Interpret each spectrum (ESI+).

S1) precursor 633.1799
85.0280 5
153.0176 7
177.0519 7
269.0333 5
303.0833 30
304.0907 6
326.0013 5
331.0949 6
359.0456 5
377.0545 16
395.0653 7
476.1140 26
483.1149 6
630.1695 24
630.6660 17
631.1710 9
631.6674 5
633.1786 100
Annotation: Likely COc1cc(C2CC(=O)c3c(O)cc(OC4OC(CO)C(O)C(O)C4OC4OC(C)C(O)C(O)C4O)cc3O2)ccc1O or a close isomer (C28H34O15, [M+Na]+). Estimated probability 0.80. RT = 2.7 min.
Ranked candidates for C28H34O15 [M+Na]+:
Hesperidin, COc1ccc(C2CC(=O)c3c(O)cc(OC4OC(COC5OC(C)C(O)C(O)C5O)C(O)C(O)C4O)cc3O2)cc1O: 0.30
Neohesperidin, COc1ccc(C2CC(=O)c3c(O)cc(OC4OC(CO)C(O)C(O)C4OC4OC(C)C(O)C(O)C4O)cc3O2)cc1O: 0.09
Clematin, COc1cc(C2CC(=O)c3c(O)cc(OC4OC(COC5OC(C)C(O)C(O)C5O)C(O)C(O)C4O)cc3O2)ccc1O: 0.07
COc1cc(C2CC(=O)c3c(O)cc(OC4OC(CO)C(O)C(O)C4OC4OC(C)C(O)C(O)C4O)cc3O2)ccc1O: 0.05
COc1ccc(C=CC(=O)c2c(O)cc(OC3OC(CO)C(O)C(O)C3OC3OC(C)C(O)C(O)C3O)cc2O)cc1O: 0.04
none of these: 0.45
Fragment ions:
633.1786 = C28H34NaO15+ precursor
359.0456 = C10H15O14+
331.0949 = C21H15O4+
304.0907 = C14H17NaO6+•
303.0833 = C14H16NaO6+
177.0519 = C8H10NaO3+
153.0176 = C7H5O4+
85.0280 = C4H5O2+

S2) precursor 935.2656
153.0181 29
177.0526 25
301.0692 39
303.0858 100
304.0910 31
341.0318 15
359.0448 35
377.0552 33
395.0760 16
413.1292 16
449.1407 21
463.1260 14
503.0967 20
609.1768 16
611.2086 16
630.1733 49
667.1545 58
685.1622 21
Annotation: Tentative composition C39H51O26+. Estimated probability 0.88. RT = 2.7 min.
Ranked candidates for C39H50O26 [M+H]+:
CC1OC(OCC2OC(Oc3c(-c4ccc(O)c(O)c4)oc4cc(O)cc(O)c4c3=O)C(OC3OC(CO)C(O)C(O)C3OC3OC(CO)C(O)C(O)C3O)C(O)C2O)C(O)C(O)C1O: 0.09
CC1OC(OCC2OC(OC3C(OC4C(Oc5c(-c6ccc(O)c(O)c6)oc6cc(O)cc(O)c6c5=O)OC(CO)C(O)C4O)OC(CO)C(O)C3O)C(O)C(O)C2O)C(O)C(O)C1O: 0.07
CC1OC(OC2C(O)C(CO)OC(OCC3OC(Oc4c(-c5ccc(O)c(O)c5)oc5cc(O)cc(O)c5c4=O)C(O)C(O)C3O)C2O)C(O)C(OC2OC(CO)C(O)C(O)C2O)C1O: 0.05
Quercetin 3-sophorotrioside 7-rhamnoside, CC1OC(Oc2cc(O)c3c(=O)c(OC4OC(CO)C(O)C(O)C4OC4OC(CO)C(O)C(O)C4OC4OC(CO)C(O)C(O)C4O)c(-c4ccc(O)c(O)c4)oc3c2)C(O)C(O)C1O: 0.05
CC1OC(OCC2OC(Oc3c(-c4ccc(OC5OC(CO)C(O)C(O)C5OC5OC(CO)C(O)C(O)C5O)c(O)c4)oc4cc(O)cc(O)c4c3=O)C(O)C(O)C2O)C(O)C(O)C1O: 0.05
none of these: 0.69
Fragment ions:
667.1545 = C22H35O23+
630.1733 = C27H34O17+•
611.2086 = C32H35O12+
609.1768 = C28H33O15+
503.0967 = C27H19O10+
463.1260 = C15H27O16+
449.1407 = C22H25O10+
395.0760 = C21H15O8+
377.0552 = C10H17O15+
359.0448 = C10H15O14+
303.0858 = C16H15O6+
301.0692 = C16H13O6+
153.0181 = C7H5O4+

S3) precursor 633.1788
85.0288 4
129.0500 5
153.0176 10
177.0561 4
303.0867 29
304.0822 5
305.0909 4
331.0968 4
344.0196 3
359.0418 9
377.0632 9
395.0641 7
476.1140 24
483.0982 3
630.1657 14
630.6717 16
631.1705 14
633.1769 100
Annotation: Likely COc1cc(C2CC(=O)c3c(O)cc(OC4OC(CO)C(O)C(O)C4OC4OC(C)C(O)C(O)C4O)cc3O2)ccc1O or a close isomer (C28H34O15, [M+Na]+). Estimated probability 0.79. RT = 2.7 min.
Ranked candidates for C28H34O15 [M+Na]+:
Hesperidin, COc1ccc(C2CC(=O)c3c(O)cc(OC4OC(COC5OC(C)C(O)C(O)C5O)C(O)C(O)C4O)cc3O2)cc1O: 0.30
Neohesperidin, COc1ccc(C2CC(=O)c3c(O)cc(OC4OC(CO)C(O)C(O)C4OC4OC(C)C(O)C(O)C4O)cc3O2)cc1O: 0.09
Clematin, COc1cc(C2CC(=O)c3c(O)cc(OC4OC(COC5OC(C)C(O)C(O)C5O)C(O)C(O)C4O)cc3O2)ccc1O: 0.07
COc1cc(C2CC(=O)c3c(O)cc(OC4OC(CO)C(O)C(O)C4OC4OC(C)C(O)C(O)C4O)cc3O2)ccc1O: 0.05
COc1ccc(C=CC(=O)c2c(O)cc(OC3OC(CO)C(O)C(O)C3OC3OC(C)C(O)C(O)C3O)cc2O)cc1O: 0.04
none of these: 0.45
Fragment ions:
633.1769 = C28H34NaO15+ precursor
377.0632 = C19H14NaO7+
359.0418 = C8H16NaO14+
303.0867 = C16H15O6+
153.0176 = C7H5O4+
85.0288 = C4H5O2+

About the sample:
Species: Citrus sinensis
Instrument: maXis 4G
Study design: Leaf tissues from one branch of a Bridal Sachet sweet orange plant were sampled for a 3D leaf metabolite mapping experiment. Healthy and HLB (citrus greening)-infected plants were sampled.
Material: leaf
Extract: ethanol (100%)
Title: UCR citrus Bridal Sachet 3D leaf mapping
